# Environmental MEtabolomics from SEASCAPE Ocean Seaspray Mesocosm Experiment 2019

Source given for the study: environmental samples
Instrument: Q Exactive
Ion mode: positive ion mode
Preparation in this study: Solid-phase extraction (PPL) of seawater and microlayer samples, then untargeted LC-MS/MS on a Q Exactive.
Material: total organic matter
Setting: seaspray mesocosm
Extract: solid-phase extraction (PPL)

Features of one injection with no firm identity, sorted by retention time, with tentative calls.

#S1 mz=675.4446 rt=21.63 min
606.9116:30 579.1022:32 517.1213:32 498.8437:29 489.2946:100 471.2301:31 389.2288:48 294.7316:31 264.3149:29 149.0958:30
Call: Tentative composition C37H64NaO9+. This ion alone may not settle the call.

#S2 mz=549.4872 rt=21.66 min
135.1167:46[C10H15+] 123.1169:36[C9H15+] 121.1010:51[C9H13+] 109.1010:62[C8H13+] 97.1011:43[C7H13+] 95.0853:100[C7H11+] 83.0853:59[C6H11+] 81.0698:66[C6H9+] 71.0853:39[C5H11+] 69.0696:42[C5H9+]
Call: Ion C35H65O4+, likely [M+H-H2O]+ of C35H66O5; structure open. Class: Glycerolipids. Confidence 0.89.

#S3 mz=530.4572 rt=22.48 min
278.2490:25 260.2375:100[C18H30N+] 252.2319:46[C16H30NO+] 243.2103:23[C18H27+] 145.1014:29[C11H13+] 131.0853:26[C10H11+] 109.1012:35[C8H13+] 95.0854:46[C7H11+] 81.0698:47[C6H9+] 67.0541:28[C5H7+]
Call: Ion C34H60NO3+, likely [M+H]+ of C34H59NO3; structure open. Class: Fatty Acyls. Confidence 0.82.

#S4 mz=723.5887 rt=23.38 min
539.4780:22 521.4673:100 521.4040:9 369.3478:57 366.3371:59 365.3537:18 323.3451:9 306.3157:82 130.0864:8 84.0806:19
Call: Small ions: 130.0864 C6H12NO2+, 84.0806 C5H10N+. Often a marker: 84.0806 (lysine or pipecolate immonium); isomers are possible. Formula candidates: C42H79N2O7+ (75% of fragment height). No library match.

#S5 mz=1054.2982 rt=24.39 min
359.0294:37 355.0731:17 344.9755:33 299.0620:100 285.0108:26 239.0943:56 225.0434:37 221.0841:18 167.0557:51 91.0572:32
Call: Reads as siloxane background ion. Confidence 0.95.

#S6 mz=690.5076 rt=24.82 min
549.5070:55 280.2639:45[C18H34NO+] 135.1169:53[C10H15+] 121.1014:55[C9H13+] 109.1013:63[C8H13+] 97.1011:49[C7H13+] 95.0855:100[C7H11+] 85.1012:42[C6H13+] 83.0855:50[C6H11+] 81.0698:74[C6H9+]
Call: Likely the lipid PE 32:1 (C37H72NO8P, [M+H]+). Confidence 0.89.
